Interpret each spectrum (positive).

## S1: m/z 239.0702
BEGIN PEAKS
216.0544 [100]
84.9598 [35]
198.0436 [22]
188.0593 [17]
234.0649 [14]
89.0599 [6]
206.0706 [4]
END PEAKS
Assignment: Reads as calcium adduct ion (CaC9H15N2O3+). (p = 0.63). Observed at 173 s.

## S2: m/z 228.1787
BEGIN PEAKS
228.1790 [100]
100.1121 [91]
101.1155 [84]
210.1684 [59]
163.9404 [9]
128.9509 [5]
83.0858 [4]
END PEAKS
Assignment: The ion is C12H23N2O2+. The selected precursor is its M+1 isotope peak. Observed at 187 s.

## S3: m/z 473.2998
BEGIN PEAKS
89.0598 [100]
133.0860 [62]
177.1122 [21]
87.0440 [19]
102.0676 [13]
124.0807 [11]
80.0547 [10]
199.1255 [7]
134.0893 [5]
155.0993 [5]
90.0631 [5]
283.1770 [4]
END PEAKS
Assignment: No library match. No confident formula. Small ions: 133.0860 C6H13O3+, 89.0598 C4H9O2+, 87.0440 C4H7O2+. Possible markers: 133.0860 (polyethylene glycol unit), 89.0598 (polyethylene glycol unit). Observed at 373 s.

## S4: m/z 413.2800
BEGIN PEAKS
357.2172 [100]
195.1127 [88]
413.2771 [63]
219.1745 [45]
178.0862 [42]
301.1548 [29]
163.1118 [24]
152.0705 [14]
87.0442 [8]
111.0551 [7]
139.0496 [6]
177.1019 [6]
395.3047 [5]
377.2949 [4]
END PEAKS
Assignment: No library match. Ranked ion formulas (unconfirmed): C25H37N2O3+ (score 0.64, explains 90%). The first would be C25H36N2O3 as [M+H]+. Under C25H37N2O3+: peaks explained: 357.2172 C21H29N2O3+, 301.1548 C17H21N2O3+, 219.1745 C15H23O+, 195.1127 C10H15N2O2+, 178.0862 C10H12NO2+, 177.1019 C10H13N2O+, 163.1118 C11H15O+, 152.0705 C8H10NO2+, 139.0496 C6H7N2O2+, 111.0551 C5H7N2O+, 87.0442 C4H7O2+. Precursor loses C4H8 to 357.2172. Observed at 468 s.

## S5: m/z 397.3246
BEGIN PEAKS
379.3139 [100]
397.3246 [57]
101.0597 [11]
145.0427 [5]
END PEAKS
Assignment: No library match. Ranked ion formulas (unconfirmed): C23H45N2OS+ (score 0.36, explains 60%). Precursor loses H2O to 379.3139. Small ions: 101.0597 C5H9O2+. Observed at 545 s.

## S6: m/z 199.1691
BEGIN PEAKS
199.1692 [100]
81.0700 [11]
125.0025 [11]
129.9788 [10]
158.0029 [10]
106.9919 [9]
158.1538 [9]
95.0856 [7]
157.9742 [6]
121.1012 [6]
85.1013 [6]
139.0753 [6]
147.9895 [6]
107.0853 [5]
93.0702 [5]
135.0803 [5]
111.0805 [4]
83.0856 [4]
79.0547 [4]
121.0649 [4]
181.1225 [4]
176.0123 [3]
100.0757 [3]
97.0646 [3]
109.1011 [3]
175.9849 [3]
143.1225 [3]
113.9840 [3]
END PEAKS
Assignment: C12H23O2+; most likely C12H22O2 as [M+H]+. No structure assigned. Observed at 553 s.

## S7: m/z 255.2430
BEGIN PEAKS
255.2437 [100] C15H31N2O+ (precursor)
210.1854 [69] C13H24NO+ (C2H7N lost)
238.2165 [39] C15H28NO+ (NH3 lost)
237.1849 [25]
153.0550 [23]
167.0703 [22]
81.0699 [14] C6H9+ (C9H22N2O lost)
95.0856 [13] C7H11+ (C8H20N2O lost)
121.1014 [13] C9H13+ (C6H18N2O lost)
139.0391 [12]
209.0811 [12]
107.0856 [10] C8H11+ (C7H20N2O lost)
109.1013 [10] C8H13+ (C7H18N2O lost)
93.0700 [10] C7H9+ (C8H22N2O lost)
223.0971 [9]
135.1167 [8] C10H15+ (C5H16N2O lost)
195.1382 [8]
97.0649 [7] C6H9O+ (C9H22N2 lost)
83.0857 [7] C6H11+ (C9H20N2O lost)
149.1323 [6]
121.0649 [6] C8H9O+ (C7H22N2 lost)
219.1752 [6]
123.1170 [6] C9H15+ (C6H16N2O lost)
161.1328 [6]
191.1793 [5] C14H23+ (CH8N2O lost)
137.0960 [5] C9H13O+ (C6H18N2 lost)
119.0856 [5] C9H11+ (C6H20N2O lost)
201.1630 [4]
END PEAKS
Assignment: Best ion formula, uncertain: C15H31N2O+. This spectrum alone may not be enough to confirm it. (p = 0.64). Observed at 567 s.

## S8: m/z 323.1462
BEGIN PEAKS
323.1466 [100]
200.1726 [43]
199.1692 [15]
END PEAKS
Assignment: The ion is C15H24NaO6+. This ion alone may not settle the call. Observed at 574 s.

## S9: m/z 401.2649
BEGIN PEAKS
401.2652 [100] C20H37N2O6+ (precursor)
171.0140 [25]
201.1121 [16] C10H17O4+
239.1131 [11]
111.0441 [11] C6H7O2+
129.0547 [11] C6H9O3+
153.0035 [8]
147.0652 [6] C6H11O4+
183.1017 [5] C10H15O3+
101.0598 [5] C5H9O2+
155.0190 [5]
383.2536 [5] C20H35N2O5+ (H2O lost)
307.2118 [4] C15H31O6+ (C5H6N2 lost)
221.1027 [3] C9H17O6+ (C11H20N2 lost)
223.1181 [2] C9H19O6+ (C11H18N2 lost)
83.0491 [2] C5H7O+
255.1587 [1] C14H23O4+ (C6H14N2O2 lost)
137.0086 [1] C3H5O6+
END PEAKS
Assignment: Best ion formula, uncertain: C20H37N2O6+. This ion alone may not settle the call. (p = 0.63). Observed at 582 s.

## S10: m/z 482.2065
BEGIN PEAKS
465.1803 [100] C20H35O8P2+ (NH3 lost)
331.1302 [79]
433.1537 [77] C19H31O7P2+ (CH7NO lost)
387.1928 [43]
377.0913 [30]
175.0154 [19] C6H8O4P+
117.0099 [18]
83.0493 [13] C5H7O+
321.0283 [11]
409.1196 [9] C16H27O8P2+ (C4H11N lost)
181.0265 [9] C5H10O5P+
369.1831 [9] C19H30O5P+ (CH8NO3P lost)
101.0597 [8] C5H9O2+
275.0674 [7]
147.0205 [6] C5H8O3P+
227.0461 [5] C10H12O4P+
283.1755 [4]
165.0316 [4] C5H10O4P+
END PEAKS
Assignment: Best ion formula, uncertain: C20H38NO8P2+. (p = 0.72). Observed at 586 s.

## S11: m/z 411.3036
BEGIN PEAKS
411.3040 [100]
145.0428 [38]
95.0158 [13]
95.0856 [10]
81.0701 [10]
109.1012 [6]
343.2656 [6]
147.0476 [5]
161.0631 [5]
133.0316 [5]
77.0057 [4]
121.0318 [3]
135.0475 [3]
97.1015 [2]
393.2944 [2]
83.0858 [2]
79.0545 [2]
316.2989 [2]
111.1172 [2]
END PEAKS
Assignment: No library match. Ranked ion formulas (unconfirmed): C23H43N2O2S+ (score 0.37, explains 97%). Small ions: 109.1012 C8H13+, 97.1015 C7H13+, 95.0856 C7H11+, 83.0858 C6H11+, 81.0701 C6H9+. Observed at 590 s.

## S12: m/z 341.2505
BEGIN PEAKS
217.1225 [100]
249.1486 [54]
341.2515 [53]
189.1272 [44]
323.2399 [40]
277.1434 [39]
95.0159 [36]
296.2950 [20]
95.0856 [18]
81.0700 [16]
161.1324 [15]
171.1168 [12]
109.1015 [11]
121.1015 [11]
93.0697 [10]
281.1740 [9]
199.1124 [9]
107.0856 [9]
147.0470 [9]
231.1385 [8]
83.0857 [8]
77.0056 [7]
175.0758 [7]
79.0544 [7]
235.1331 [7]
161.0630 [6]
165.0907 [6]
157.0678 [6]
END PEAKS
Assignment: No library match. No confident formula. Precursor loses H2O to 323.2399. Small ions: 121.1015 C9H13+, 109.1015 C8H13+, 107.0856 C8H11+, 95.0856 C7H11+, 93.0697 C7H9+, 83.0857 C6H11+, 81.0700 C6H9+, 79.0544 C6H7+. Observed at 601 s.

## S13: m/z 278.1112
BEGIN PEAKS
278.1113 [100] C12H25BrNO+ (precursor)
163.1483 [53]
198.1850 [35] C12H24NO+ (HBr lost)
83.0857 [31] C6H11+ (C6H14BrNO lost)
97.1013 [29] C7H13+ (C5H12BrNO lost)
95.0856 [27] C7H11+ (C5H14BrNO lost)
81.0701 [27] C6H9+ (C6H16BrNO lost)
181.1587 [25]
107.0855 [21] C8H11+ (C4H14BrNO lost)
121.1012 [20] C9H13+ (C3H12BrNO lost)
109.1012 [15] C8H13+ (C4H12BrNO lost)
261.2216 [15]
93.0700 [14] C7H9+ (C5H16BrNO lost)
135.1169 [12] C10H15+ (C2H10BrNO lost)
243.2103 [11]
123.1167 [11] C9H15+ (C3H10BrNO lost)
114.0912 [11] C6H12NO+ (C6H13Br lost)
100.0757 [11] C5H10NO+ (C7H15Br lost)
97.0649 [10] C6H9O+ (C6H16BrN lost)
111.0804 [8] C7H11O+ (C5H14BrN lost)
128.1070 [7] C7H14NO+ (C5H11Br lost)
86.0602 [7] C4H8NO+ (C8H17Br lost)
125.0963 [6] C8H13O+ (C4H12BrN lost)
79.0545 [6] C6H7+ (C6H18BrNO lost)
137.1326 [5] C10H17+ (C2H8BrNO lost)
131.0855 [5]
149.1330 [5] C11H17+ (CH8BrNO lost)
218.1266 [4]
END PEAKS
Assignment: Best ion formula, uncertain: C12H25BrNO+. (p = 0.70). Observed at 601 s.
Chance of each structure for C12H24BrNO [M+H]+: 0.37 12-bromododecanamide, NC(=O)CCCCCCCCCCCBr | 0.63 other

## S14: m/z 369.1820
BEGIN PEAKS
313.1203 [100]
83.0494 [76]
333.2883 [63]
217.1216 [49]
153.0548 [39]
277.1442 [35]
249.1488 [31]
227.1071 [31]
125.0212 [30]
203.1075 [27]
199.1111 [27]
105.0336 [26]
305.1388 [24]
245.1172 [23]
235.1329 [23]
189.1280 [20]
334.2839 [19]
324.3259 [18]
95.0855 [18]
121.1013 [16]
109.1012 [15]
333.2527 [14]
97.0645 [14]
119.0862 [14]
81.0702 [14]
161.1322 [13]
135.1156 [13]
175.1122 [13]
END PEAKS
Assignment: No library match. No confident formula. Precursor loses C4H8 to 313.1203. Small ions: 161.1322 C12H17+, 153.0548 C8H9O3+, 121.1013 C9H13+, 119.0862 C9H11+, 109.1012 C8H13+, 95.0855 C7H11+, 83.0494 C5H7O+, 81.0702 C6H9+. Observed at 612 s.

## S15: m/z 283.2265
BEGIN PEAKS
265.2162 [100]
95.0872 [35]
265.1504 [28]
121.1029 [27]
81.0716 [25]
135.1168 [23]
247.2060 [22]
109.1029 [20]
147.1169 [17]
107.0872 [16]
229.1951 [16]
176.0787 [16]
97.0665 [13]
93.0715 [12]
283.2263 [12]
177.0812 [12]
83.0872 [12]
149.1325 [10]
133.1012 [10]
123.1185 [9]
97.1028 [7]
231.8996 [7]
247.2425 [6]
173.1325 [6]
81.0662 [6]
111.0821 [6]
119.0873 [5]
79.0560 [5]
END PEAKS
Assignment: The ion is C17H31O3+. This ion alone may not settle the call. Observed at 622 s.

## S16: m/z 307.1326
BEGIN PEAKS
275.1068 [100] C19H15O2+ (CH4O lost)
247.1119 [70] C18H15O+ (C2H4O2 lost)
293.1173 [33] C19H17O3+ (CH2 lost)
219.1170 [26] C17H15+ (C3H4O3 lost)
307.1326 [20] C20H19O3+ (precursor)
232.0884 [16] C17H12O+•
229.1011 [8] C18H13+ (C2H6O3 lost)
279.1382 [7] C19H19O2+ (CO lost)
204.0934 [6]
229.1227 [6]
END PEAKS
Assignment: Best ion formula, uncertain: C20H19O3+. (p = 0.85). Observed at 625 s.

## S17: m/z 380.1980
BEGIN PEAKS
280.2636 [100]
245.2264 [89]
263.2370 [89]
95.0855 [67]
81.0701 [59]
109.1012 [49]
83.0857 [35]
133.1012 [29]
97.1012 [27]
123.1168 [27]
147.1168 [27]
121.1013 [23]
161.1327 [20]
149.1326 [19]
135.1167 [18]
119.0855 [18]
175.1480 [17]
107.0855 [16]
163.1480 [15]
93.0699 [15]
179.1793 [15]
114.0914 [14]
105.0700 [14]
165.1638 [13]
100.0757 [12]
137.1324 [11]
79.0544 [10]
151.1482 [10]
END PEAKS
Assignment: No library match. No confident formula. Small ions: 165.1638 C12H21+, 163.1480 C12H19+, 161.1327 C12H17+, 151.1482 C11H19+, 149.1326 C11H17+, 147.1168 C11H15+, 137.1324 C10H17+, 135.1167 C10H15+, 133.1012 C10H13+, 123.1168 C9H15+, 121.1013 C9H13+, 119.0855 C9H11+, 114.0914 C6H12NO+, 109.1012 C8H13+, 107.0855 C8H11+, 105.0700 C8H9+, 97.1012 C7H13+, 95.0855 C7H11+, 93.0699 C7H9+, 83.0857 C6H11+, 81.0701 C6H9+, 79.0544 C6H7+. Observed at 634 s.

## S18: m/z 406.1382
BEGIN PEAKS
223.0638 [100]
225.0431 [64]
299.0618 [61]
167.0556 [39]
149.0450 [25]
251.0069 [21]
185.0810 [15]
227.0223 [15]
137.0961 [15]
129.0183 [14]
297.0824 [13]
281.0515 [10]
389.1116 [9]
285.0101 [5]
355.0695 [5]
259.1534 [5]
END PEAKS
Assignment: Reads as siloxane background ion. (p = 0.95). Observed at 637 s.

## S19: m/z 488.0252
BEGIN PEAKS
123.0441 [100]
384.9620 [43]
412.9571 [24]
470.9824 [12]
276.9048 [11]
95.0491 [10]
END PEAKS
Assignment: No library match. No confident formula. Small ions: 123.0441 C7H7O2+, 95.0491 C6H7O+. Observed at 641 s.

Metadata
Source given for the study: environmental samples
MS platform: Q Exactive
Study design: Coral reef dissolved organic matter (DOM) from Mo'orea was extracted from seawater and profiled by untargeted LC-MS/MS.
Material: seawater DOM (PPL extract)
Setting: coral reef, Mo'orea
Method: Q Exactive LC-MS/MS, PPL extract
Data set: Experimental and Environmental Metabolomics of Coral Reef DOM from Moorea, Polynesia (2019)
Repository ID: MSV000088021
